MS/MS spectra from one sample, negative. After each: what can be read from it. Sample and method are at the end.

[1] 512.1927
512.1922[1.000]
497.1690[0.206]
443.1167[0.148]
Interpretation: Best ion formula, uncertain: C27H30NO9-. A better scan would help confirm this.

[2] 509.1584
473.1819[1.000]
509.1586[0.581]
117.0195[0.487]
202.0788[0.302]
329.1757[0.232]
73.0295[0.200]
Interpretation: Losses from the precursor: HCl to 473.1819. Assigned ions: 473.1819 C25H29O9-, 329.1757 C20H25O4-, 117.0195 C4H5O4-, 73.0295 C3H5O2-. Best ion formula, uncertain: C25H30ClO9-.

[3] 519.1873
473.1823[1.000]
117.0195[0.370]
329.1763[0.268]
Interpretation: Losses from the precursor: CH2O2 to 473.1823. Peaks explained: 473.1823 C25H29O9-, 329.1763 C20H25O4-, 117.0195 C4H5O4-. Ion formula C26H31O11-; adduct and structure open.

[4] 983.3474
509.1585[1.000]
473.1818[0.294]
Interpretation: Best ion formula, uncertain: C50H60ClO18-. This ion alone may not settle the call.

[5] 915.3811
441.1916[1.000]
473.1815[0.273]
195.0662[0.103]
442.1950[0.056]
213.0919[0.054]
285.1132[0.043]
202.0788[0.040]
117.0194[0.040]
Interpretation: Peaks explained: 473.1815 C25H29O9-, 441.1916 C25H29O7-. Best ion formula, uncertain: C50H59O16-.

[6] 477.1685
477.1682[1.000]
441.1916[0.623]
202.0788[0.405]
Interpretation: Losses from the precursor: HCl to 441.1916. Best ion formula, uncertain: C25H30ClO7-.

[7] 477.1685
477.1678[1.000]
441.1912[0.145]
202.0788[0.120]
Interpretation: Losses from the precursor: HCl to 441.1912. Best ion formula, uncertain: C25H30ClO7-.

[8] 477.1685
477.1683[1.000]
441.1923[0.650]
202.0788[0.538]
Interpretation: Losses from the precursor: HCl to 441.1923. Best ion formula, uncertain: C25H30ClO7-.

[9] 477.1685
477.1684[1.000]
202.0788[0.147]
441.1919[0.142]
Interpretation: Losses from the precursor: HCl to 441.1919. Best ion formula, uncertain: C25H30ClO7-.

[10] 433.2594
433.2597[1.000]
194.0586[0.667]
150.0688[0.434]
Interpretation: Best ion formula, uncertain: C25H37O6-. Likely class: Prenol lipids.

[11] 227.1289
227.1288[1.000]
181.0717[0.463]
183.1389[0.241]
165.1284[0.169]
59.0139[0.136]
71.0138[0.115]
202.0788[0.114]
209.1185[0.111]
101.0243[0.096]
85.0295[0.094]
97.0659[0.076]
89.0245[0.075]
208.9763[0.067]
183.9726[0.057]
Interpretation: Losses from the precursor: H2O to 209.1185, CO2 to 183.1389. Fragment formulas: 183.1389 C11H19O2-, 165.1284 C11H17O-, 71.0138 C3H3O2-, 59.0139 C2H3O2-. Ion C12H19O4-, likely [M-H]- of C12H20O4; structure open. Likely class: Fatty Acyls.

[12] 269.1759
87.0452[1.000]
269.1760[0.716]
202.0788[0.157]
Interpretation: Ion C15H25O4-, likely [M-H]- of C15H26O4; structure open.

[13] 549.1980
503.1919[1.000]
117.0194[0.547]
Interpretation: Losses from the precursor: CH2O2 to 503.1919. Ion formula C27H33O12-; adduct and structure open. A better scan would help confirm this.

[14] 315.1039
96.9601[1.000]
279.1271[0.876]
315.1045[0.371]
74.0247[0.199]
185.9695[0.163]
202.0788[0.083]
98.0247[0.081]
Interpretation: Losses from the precursor: HCl to 279.1271. Best ion formula, uncertain: C12H24ClO5S-.

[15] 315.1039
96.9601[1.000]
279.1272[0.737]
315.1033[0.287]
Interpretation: Losses from the precursor: HCl to 279.1272. Main product ions: 279.1272 C12H23O5S-, 96.9601 HO4S-. Best ion formula, uncertain: C12H24ClO5S-.

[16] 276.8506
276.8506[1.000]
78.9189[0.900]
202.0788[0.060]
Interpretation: Ion C7H3Br2O2-, likely [M-H]- of C7H4Br2O2; structure open.
Candidates for C7H4Br2O2 [M-H]-, with the chance of each: 3,5-dibromo-4-hydroxybenzaldehyde, O=Cc1cc(Br)c(O)c(Br)c1 (0.30); 3,5-dibromosalicylaldehyde, O=Cc1cc(Br)cc(Br)c1O (0.08); 2,3-dibromo-5-hydroxybenzaldehyde, O=Cc1cc(O)cc(Br)c1Br (0.06); 2,4-dibromo-5-hydroxybenzaldehyde, O=Cc1cc(O)c(Br)cc1Br (0.05); 3,7-dibromo-2-hydroxycyclohepta-2,4,6-trien-1-one, O=c1c(Br)cccc(Br)c1O (0.03); other (0.48)

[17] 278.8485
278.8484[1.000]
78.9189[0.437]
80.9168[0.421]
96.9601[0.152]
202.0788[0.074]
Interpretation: Likely inorganic or metal-containing ion.

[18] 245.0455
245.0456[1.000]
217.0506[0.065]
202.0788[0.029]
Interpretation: Losses from the precursor: CO to 217.0506. Ion C13H9O5-, likely [M-H]- of C13H10O5; structure open.
Candidates for C13H10O5 [M-H]-, with the chance of each: 7-acetyl-4,8-dihydroxy-6-methylnaphthalene-1,2-dione, CC(=O)c1c(C)cc2c(c1O)C(=O)C(=O)C=C2O (0.12); Citromycin, Cc1cc(=O)c2c(o1)-c1cc(O)c(O)cc1OC2 (0.04); other (0.84)

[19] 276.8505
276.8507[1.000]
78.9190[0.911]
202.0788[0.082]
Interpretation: Ion C7H3Br2O2-, likely [M-H]- of C7H4Br2O2; structure open.
Candidates for C7H4Br2O2 [M-H]-, with the chance of each: 3,5-dibromo-4-hydroxybenzaldehyde, O=Cc1cc(Br)c(O)c(Br)c1 (0.30); 3,5-dibromosalicylaldehyde, O=Cc1cc(Br)cc(Br)c1O (0.08); 2,3-dibromo-5-hydroxybenzaldehyde, O=Cc1cc(O)cc(Br)c1Br (0.06); 2,4-dibromo-5-hydroxybenzaldehyde, O=Cc1cc(O)c(Br)cc1Br (0.05); 3,7-dibromo-2-hydroxycyclohepta-2,4,6-trien-1-one, O=c1c(Br)cccc(Br)c1O (0.03); other (0.48)

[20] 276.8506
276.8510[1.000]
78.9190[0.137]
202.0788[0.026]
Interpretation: Ion C7H3Br2O2-, likely [M-H]- of C7H4Br2O2; structure open.
Candidates for C7H4Br2O2 [M-H]-, with the chance of each: 3,5-dibromo-4-hydroxybenzaldehyde, O=Cc1cc(Br)c(O)c(Br)c1 (0.30); 3,5-dibromosalicylaldehyde, O=Cc1cc(Br)cc(Br)c1O (0.08); 2,3-dibromo-5-hydroxybenzaldehyde, O=Cc1cc(O)cc(Br)c1Br (0.06); 2,4-dibromo-5-hydroxybenzaldehyde, O=Cc1cc(O)c(Br)cc1Br (0.05); 3,7-dibromo-2-hydroxycyclohepta-2,4,6-trien-1-one, O=c1c(Br)cccc(Br)c1O (0.03); other (0.48)

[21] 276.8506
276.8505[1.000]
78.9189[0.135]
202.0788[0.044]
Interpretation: Ion C7H3Br2O2-, likely [M-H]- of C7H4Br2O2; structure open.
Candidates for C7H4Br2O2 [M-H]-, with the chance of each: 3,5-dibromo-4-hydroxybenzaldehyde, O=Cc1cc(Br)c(O)c(Br)c1 (0.30); 3,5-dibromosalicylaldehyde, O=Cc1cc(Br)cc(Br)c1O (0.08); 2,3-dibromo-5-hydroxybenzaldehyde, O=Cc1cc(O)cc(Br)c1Br (0.06); 2,4-dibromo-5-hydroxybenzaldehyde, O=Cc1cc(O)c(Br)cc1Br (0.05); 3,7-dibromo-2-hydroxycyclohepta-2,4,6-trien-1-one, O=c1c(Br)cccc(Br)c1O (0.03); other (0.48)

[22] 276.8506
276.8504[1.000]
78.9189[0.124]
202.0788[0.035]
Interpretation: Ion C7H3Br2O2-, likely [M-H]- of C7H4Br2O2; structure open.
Candidates for C7H4Br2O2 [M-H]-, with the chance of each: 3,5-dibromo-4-hydroxybenzaldehyde, O=Cc1cc(Br)c(O)c(Br)c1 (0.30); 3,5-dibromosalicylaldehyde, O=Cc1cc(Br)cc(Br)c1O (0.08); 2,3-dibromo-5-hydroxybenzaldehyde, O=Cc1cc(O)cc(Br)c1Br (0.06); 2,4-dibromo-5-hydroxybenzaldehyde, O=Cc1cc(O)c(Br)cc1Br (0.05); 3,7-dibromo-2-hydroxycyclohepta-2,4,6-trien-1-one, O=c1c(Br)cccc(Br)c1O (0.03); other (0.48)

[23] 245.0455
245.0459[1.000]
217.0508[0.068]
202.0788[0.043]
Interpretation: Losses from the precursor: CO to 217.0508. Ion C13H9O5-, likely [M-H]- of C13H10O5; structure open.
Candidates for C13H10O5 [M-H]-, with the chance of each: 7-acetyl-4,8-dihydroxy-6-methylnaphthalene-1,2-dione, CC(=O)c1c(C)cc2c(c1O)C(=O)C(=O)C=C2O (0.12); Citromycin, Cc1cc(=O)c2c(o1)-c1cc(O)c(O)cc1OC2 (0.04); other (0.84)

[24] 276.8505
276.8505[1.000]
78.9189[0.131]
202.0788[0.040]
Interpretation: Ion C7H3Br2O2-, likely [M-H]- of C7H4Br2O2; structure open.
Candidates for C7H4Br2O2 [M-H]-, with the chance of each: 3,5-dibromo-4-hydroxybenzaldehyde, O=Cc1cc(Br)c(O)c(Br)c1 (0.30); 3,5-dibromosalicylaldehyde, O=Cc1cc(Br)cc(Br)c1O (0.08); 2,3-dibromo-5-hydroxybenzaldehyde, O=Cc1cc(O)cc(Br)c1Br (0.06); 2,4-dibromo-5-hydroxybenzaldehyde, O=Cc1cc(O)c(Br)cc1Br (0.05); 3,7-dibromo-2-hydroxycyclohepta-2,4,6-trien-1-one, O=c1c(Br)cccc(Br)c1O (0.03); other (0.48)

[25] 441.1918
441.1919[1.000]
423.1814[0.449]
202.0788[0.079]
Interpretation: Losses from the precursor: H2O to 423.1814. Ion formula C25H29O7-; adduct and structure open.

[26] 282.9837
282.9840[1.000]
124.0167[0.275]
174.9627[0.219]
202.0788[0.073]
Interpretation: Ion C12H8ClO4S-, likely [M-H]- of C12H9ClO4S; structure open.
Candidates for C12H9ClO4S [M-H]-, with the chance of each: 4-(4-chlorophenyl)sulfonylbenzene-1,2-diol, O=S(=O)(c1ccc(Cl)cc1)c1ccc(O)c(O)c1 (0.39); 3-(4-chlorophenyl)sulfonylbenzene-1,2-diol, O=S(=O)(c1ccc(Cl)cc1)c1cccc(O)c1O (0.17); 2-(4-chlorophenyl)sulfonylbenzene-1,4-diol, O=S(=O)(c1ccc(Cl)cc1)c1cc(O)ccc1O (0.03); other (0.41)

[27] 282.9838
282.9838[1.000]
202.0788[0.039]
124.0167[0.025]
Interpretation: Best ion formula, uncertain: C12H8ClO4S-. A better scan would help confirm this.

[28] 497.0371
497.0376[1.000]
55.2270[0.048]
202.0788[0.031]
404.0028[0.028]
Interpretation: Ion C24H17O8S2-, likely [M-H]- of C24H18O8S2; structure open. Likely class: Benzene and substituted derivatives. A better scan would help confirm this.
Candidates for C24H18O8S2 [M-H]-, with the chance of each: O=S(=O)(O)c1ccc(Oc2ccc(S(=O)(=O)c3ccc(Oc4ccc(O)cc4)cc3)cc2)cc1 (in silico) (0.15); O=S(=O)(c1ccc(O)cc1)c1ccc(OOc2ccc(S(=O)(=O)c3ccc(O)cc3)cc2)cc1 (0.08); other (0.77)

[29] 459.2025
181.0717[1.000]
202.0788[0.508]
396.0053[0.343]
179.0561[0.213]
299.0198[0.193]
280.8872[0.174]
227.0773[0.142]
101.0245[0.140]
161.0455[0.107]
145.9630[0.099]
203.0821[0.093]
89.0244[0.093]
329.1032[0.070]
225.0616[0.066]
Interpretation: Main product ions: 227.0773 C7H15O8-, 181.0717 C6H13O6-, 179.0561 C6H11O6-, 161.0455 C6H9O5-, 101.0245 C4H5O3-, 89.0244 C3H5O3-. Best ion formula, uncertain: C25H31O8-.
